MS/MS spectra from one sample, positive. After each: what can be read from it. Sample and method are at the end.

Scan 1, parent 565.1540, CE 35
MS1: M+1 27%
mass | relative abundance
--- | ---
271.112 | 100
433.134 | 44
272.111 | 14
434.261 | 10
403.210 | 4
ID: Best ion formula, uncertain: C26H29O14+. This scan alone may not settle the call. It comes off at 46.1 min.
Annotated peaks: 271.112 C20H15O+; 433.134 C18H25O12+
Structure candidates, most likely first: Apiin, O=c1cc(-c2ccc(O)cc2)oc2cc(OC3OC(CO)C(O)C(O)C3OC3OCC(O)(CO)C3O)cc(O)c12 as [M+H]+ 0.21; Pelargonidin 3-lathyroside, OCC1OC(Oc2cc3c(O)cc(O)cc3[o+]c2-c2ccc(O)cc2)C(OC2OCC(O)C(O)C2O)C(O)C1O as [M]+ 0.04; other 0.75

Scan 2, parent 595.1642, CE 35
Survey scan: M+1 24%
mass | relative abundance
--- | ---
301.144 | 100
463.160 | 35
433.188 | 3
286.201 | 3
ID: Best ion formula, uncertain: C27H31O15+. This scan alone may not settle the call. It comes off at 46.1 min.
Annotated peaks: 301.144 C18H21O4+; 463.160 C23H27O10+

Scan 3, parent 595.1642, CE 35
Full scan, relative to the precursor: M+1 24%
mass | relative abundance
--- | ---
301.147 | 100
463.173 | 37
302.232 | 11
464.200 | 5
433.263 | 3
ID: Best ion formula, uncertain: C27H31O15+. This scan alone may not settle the call. It comes off at 46.1 min.

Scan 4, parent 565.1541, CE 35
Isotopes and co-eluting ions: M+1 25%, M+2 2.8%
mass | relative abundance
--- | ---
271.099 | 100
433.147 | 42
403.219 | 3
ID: Best ion formula, uncertain: C26H29O14+. This scan alone may not settle the call. It comes off at 46.1 min.

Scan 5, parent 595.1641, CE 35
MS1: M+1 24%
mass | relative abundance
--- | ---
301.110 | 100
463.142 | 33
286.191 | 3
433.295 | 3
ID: Best ion formula, uncertain: C27H31O15+. This scan alone may not settle the call. It comes off at 46.1 min.

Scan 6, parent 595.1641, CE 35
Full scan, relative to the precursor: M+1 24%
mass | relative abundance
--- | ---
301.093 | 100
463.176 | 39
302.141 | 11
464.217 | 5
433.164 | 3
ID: Best ion formula, uncertain: C27H31O15+. This scan alone may not settle the call. It comes off at 46.1 min.
Annotated peaks: 301.093 C13H17O8+

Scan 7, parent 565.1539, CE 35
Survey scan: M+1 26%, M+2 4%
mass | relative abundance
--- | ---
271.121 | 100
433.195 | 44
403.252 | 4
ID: Best ion formula, uncertain: C26H29O14+. This scan alone may not settle the call. Much of the strong signal is not assigned to this ion. It comes off at 46.1 min.

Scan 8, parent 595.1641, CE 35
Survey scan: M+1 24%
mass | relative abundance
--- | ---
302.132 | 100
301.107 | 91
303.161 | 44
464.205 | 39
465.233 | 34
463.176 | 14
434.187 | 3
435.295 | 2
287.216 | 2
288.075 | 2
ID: Best ion formula, uncertain: C27H31O15+. This scan alone may not settle the call. It comes off at 46.1 min.

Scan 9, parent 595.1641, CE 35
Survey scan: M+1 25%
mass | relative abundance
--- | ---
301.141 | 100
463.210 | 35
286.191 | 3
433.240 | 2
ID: Best ion formula, uncertain: C27H31O15+. This scan alone may not settle the call. It comes off at 46.2 min.

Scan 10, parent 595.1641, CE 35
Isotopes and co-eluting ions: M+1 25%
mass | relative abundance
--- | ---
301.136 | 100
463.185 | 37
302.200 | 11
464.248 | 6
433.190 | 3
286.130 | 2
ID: Best ion formula, uncertain: C27H31O15+. This scan alone may not settle the call. Much of the strong signal is not assigned to this ion. It comes off at 46.2 min.

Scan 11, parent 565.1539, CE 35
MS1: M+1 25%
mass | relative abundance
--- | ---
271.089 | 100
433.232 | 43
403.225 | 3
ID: Best ion formula, uncertain: C26H29O14+. This scan alone may not settle the call. Much of the strong signal is not assigned to this ion. It comes off at 46.2 min.

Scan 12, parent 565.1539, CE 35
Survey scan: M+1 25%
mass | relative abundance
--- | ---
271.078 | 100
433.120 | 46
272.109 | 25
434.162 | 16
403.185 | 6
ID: Best ion formula, uncertain: C26H29O14+. This scan alone may not settle the call. Much of the strong signal is not assigned to this ion. It comes off at 46.2 min.

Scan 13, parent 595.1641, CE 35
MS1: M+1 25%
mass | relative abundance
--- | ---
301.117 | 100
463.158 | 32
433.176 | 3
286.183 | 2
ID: Best ion formula, uncertain: C27H31O15+. This scan alone may not settle the call. Much of the strong signal is not assigned to this ion. It comes off at 46.2 min.

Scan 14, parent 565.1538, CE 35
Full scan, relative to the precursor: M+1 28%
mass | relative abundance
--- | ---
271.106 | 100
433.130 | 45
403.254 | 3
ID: Best ion formula, uncertain: C26H29O14+. This scan alone may not settle the call. Much of the strong signal is not assigned to this ion. It comes off at 46.2 min.

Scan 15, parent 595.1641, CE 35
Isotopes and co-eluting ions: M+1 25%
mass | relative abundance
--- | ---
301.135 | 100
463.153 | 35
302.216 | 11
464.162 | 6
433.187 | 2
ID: Best ion formula, uncertain: C27H31O15+. This scan alone may not settle the call. Much of the strong signal is not assigned to this ion. It comes off at 46.2 min.

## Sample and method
Listed for the study as a whole: Petroselinum crispum, blank sample
Mass spectrometer: LTQ-FT (Thermo Fisher Scientific)
Run details: cultivar: Paramount; tissue: root; organism: Petroselinum crispum; treatment: cultivation shelf grown, 15N labeled
Study: LC-MS analysis of parsley
Accession: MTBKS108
